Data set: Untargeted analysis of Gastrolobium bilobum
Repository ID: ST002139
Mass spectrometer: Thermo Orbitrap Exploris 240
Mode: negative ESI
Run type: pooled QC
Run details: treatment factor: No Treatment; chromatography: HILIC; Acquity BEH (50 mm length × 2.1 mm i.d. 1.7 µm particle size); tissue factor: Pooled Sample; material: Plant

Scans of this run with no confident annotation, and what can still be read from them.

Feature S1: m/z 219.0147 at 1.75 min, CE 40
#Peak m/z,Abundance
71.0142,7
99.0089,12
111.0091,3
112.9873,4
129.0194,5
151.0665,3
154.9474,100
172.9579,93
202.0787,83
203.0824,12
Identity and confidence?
Ion formula probably C7H7O8-. Much of the strong signal is not assigned to this ion. The spectrum may be mixed.

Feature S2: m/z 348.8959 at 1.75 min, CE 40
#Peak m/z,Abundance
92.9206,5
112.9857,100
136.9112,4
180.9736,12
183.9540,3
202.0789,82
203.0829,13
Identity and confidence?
Reads as inorganic or metal-containing ion. Estimated probability 0.65.

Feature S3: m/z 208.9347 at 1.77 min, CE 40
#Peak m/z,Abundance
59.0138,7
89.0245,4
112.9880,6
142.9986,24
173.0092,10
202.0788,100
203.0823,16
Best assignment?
Not annotated.

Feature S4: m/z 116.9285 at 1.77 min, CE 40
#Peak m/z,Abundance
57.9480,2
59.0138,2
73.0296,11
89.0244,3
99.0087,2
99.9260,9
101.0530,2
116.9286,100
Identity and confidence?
Unknown.

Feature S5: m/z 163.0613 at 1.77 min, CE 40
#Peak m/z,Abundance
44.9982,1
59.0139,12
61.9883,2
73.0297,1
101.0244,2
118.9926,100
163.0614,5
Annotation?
Composition C6H11O5-; not identified further. Much of the strong signal is not assigned to this ion. The spectrum may be mixed.

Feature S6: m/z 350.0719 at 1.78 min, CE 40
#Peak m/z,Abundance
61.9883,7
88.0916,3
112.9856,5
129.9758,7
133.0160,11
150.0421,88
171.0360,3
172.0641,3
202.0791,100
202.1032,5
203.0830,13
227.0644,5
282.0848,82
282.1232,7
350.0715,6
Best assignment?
Composition C11H13N5NaO7-; not identified further. Another ion of the same compound would help confirm this. Estimated probability 0.90.
Assigned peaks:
112.9856 C2H2NaO4-
129.9758 CHNNaO5-
150.0421 C5H4N5O-
282.0848 C10H12N5O5- loss of CHNaO2
350.0715 precursor

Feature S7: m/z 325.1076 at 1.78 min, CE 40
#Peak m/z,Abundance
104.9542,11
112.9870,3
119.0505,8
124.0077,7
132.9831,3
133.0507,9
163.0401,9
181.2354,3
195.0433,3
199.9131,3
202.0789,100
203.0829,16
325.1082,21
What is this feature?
Formula candidates: C19H17O5- (50% of fragment height). The first would be C19H18O5 as [M-H]-. Under C19H17O5-: main product ions: 163.0401 C9H7O3-, 133.0507 C5H9O4-, 119.0505 C8H7O-.

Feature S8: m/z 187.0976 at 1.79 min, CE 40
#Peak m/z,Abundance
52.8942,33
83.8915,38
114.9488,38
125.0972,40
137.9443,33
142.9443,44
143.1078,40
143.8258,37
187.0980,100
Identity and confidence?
C9H15O4-; most likely C9H16O4 as [M-H]-. No structure assigned. Much of the strong signal is not assigned to this ion. The spectrum may be mixed.

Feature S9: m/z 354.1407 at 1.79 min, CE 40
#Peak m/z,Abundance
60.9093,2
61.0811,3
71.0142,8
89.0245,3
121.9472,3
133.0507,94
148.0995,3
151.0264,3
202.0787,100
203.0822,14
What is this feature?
Small ions: 133.0507 C5H9O4-, 71.0142 C3H3O2-.

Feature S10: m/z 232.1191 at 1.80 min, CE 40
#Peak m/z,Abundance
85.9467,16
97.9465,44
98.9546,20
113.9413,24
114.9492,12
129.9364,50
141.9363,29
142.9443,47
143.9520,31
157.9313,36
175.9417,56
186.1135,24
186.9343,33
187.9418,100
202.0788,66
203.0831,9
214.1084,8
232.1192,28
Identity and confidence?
Ion formula probably C10H18NO5-. The call may need more than this one scan. Much of the strong signal is not assigned to this ion. The spectrum may be mixed.

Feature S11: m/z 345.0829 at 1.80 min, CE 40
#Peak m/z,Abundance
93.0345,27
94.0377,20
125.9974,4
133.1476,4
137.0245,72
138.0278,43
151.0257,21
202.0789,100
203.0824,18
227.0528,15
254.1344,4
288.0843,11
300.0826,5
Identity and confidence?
Composition C14H17O10-; not identified further. Another ion of the same compound would help confirm this. Much of the strong signal is not assigned to this ion.

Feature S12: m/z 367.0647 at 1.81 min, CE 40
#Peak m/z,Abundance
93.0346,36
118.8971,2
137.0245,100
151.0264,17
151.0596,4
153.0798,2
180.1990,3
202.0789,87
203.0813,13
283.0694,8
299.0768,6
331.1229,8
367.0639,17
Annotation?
C14H16NaO10-; most likely C13H16O8 as [M-H+HCOONa]-. No structure assigned. Another ion of the same compound would help confirm this. Estimated probability 0.86.
Assigned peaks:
93.0346 C6H5O-
137.0245 C7H5O3-
299.0768 C13H15O8- loss of CHNaO2
367.0639 precursor

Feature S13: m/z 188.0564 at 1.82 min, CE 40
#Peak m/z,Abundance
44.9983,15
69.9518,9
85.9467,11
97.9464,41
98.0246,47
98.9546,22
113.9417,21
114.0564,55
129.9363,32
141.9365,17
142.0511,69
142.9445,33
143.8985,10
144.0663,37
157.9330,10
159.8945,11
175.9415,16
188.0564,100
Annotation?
Composition C7H10NO5-; not identified further. The spectrum may be mixed.

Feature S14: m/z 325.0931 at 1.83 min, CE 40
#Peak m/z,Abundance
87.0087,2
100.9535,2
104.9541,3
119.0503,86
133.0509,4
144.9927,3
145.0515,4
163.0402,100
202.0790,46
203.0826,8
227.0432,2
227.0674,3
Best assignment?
C15H17O8-; most likely C15H18O8 as [M-H]-. No structure assigned. Estimated probability 0.83.
Structure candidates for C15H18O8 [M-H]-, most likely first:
O=C(O)C=Cc1ccc(OC2OC(CO)C(O)C(O)C2O)cc1 (0.05)
O=C(O)C=Cc1ccccc1OC1OC(CO)C(O)C(O)C1O (0.04)
Coumaroyl Hexoside, O=C(C=Cc1ccc(O)cc1)OC1OC(CO)C(O)C(O)C1O (0.03)
other (0.88)
Assigned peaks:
119.0503 C8H7O-
145.0515 C6H9O4- loss of C9H8O4
163.0402 C9H7O3- loss of C6H10O5

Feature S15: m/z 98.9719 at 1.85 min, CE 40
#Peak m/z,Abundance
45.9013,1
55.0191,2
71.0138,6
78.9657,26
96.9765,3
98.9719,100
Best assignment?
Reads as inorganic or metal-containing ion. Estimated probability 0.80.

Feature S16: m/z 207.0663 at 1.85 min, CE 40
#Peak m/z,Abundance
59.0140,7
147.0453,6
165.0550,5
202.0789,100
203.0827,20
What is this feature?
Composition C11H11O4-; not identified further. Much of the strong signal is not assigned to this ion.

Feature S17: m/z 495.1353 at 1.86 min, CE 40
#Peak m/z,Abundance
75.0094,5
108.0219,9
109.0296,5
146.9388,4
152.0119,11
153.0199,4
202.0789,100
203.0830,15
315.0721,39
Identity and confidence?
Losses from the precursor: C6H12O6 to 315.0721. Small ions: 109.0296 C6H5O2-.

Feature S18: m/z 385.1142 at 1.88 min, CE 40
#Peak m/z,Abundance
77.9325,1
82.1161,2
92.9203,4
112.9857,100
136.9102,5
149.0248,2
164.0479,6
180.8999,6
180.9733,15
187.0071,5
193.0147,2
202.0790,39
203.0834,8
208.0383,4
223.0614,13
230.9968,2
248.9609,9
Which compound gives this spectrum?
Ion formula probably C17H21O10-. Another ion of the same compound would help confirm this. Much of the strong signal is not assigned to this ion. The spectrum may be mixed.

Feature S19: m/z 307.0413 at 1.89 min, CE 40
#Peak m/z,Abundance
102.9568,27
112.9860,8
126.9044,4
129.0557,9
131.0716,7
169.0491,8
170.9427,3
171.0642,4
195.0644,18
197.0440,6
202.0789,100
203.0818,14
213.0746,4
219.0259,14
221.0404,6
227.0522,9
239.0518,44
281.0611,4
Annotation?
Not annotated.

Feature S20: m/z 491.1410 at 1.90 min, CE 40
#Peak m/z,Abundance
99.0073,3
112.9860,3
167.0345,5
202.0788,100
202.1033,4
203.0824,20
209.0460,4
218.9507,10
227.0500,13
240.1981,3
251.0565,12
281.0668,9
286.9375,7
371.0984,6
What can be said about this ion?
Ion formula probably C20H27O14-. Estimated probability 0.64.
Structure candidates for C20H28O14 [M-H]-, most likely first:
CC(=O)c1c(O)c(C2OC(CO)C(O)C(O)C2O)c(O)c(C2OC(CO)C(O)C(O)C2O)c1O (0.17)
other (0.83)
Assigned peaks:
167.0345 C8H7O4-
251.0565 C12H11O6-
281.0668 C13H13O7-
371.0984 C16H19O10- loss of C4H8O4

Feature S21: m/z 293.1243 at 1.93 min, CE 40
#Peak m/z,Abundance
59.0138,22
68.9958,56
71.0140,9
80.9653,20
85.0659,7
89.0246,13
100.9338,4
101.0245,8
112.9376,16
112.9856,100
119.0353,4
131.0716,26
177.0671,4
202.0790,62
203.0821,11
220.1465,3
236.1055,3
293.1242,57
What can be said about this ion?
Small ions: 131.0716 C6H11O3-, 101.0245 C4H5O3-, 89.0246 C3H5O3-, 85.0659 C5H9O-, 71.0140 C3H3O2-, 59.0138 C2H3O2-. The spectrum may be mixed.

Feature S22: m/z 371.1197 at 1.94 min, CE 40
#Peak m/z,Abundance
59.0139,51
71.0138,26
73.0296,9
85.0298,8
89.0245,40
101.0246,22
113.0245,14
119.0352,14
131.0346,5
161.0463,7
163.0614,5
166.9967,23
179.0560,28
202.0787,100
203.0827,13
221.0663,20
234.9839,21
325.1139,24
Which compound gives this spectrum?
Composition C13H23O12-; not identified further. Estimated probability 0.98.
Assigned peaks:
59.0139 C2H3O2-
71.0138 C3H3O2-
73.0296 C3H5O2-
85.0298 C4H5O2-
89.0245 C3H5O3-
101.0246 C4H5O3-
113.0245 C5H5O3-
119.0352 C4H7O4-
131.0346 C5H7O4-
161.0463 C6H9O5-
163.0614 C6H11O5-
179.0560 C6H11O6- loss of C7H12O6
221.0663 C8H13O7- loss of C5H10O5
325.1139 C12H21O10- loss of CH2O2

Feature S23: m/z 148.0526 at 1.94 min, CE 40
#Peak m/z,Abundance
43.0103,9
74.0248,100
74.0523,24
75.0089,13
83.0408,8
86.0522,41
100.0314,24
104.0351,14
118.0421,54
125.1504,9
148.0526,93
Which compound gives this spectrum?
Losses from the precursor: CH2O to 118.0421, C2H2O3 to 74.0523.

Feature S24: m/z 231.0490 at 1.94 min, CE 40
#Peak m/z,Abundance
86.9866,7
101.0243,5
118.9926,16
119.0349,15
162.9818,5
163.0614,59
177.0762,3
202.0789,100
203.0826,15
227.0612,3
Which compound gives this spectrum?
Ion formula probably C7H12NaO7-. Another ion of the same compound would help confirm this. Much of the strong signal is not assigned to this ion.

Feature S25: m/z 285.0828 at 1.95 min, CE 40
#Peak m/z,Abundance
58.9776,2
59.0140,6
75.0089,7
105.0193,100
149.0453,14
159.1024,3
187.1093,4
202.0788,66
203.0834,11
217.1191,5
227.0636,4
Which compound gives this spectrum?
Ion formula probably C9H17O10-. Estimated probability 0.52.
Assigned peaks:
59.0140 C2H3O2-
75.0089 C2H3O3-
105.0193 C3H5O4- loss of C6H12O6
149.0453 C5H9O5- loss of C4H8O5
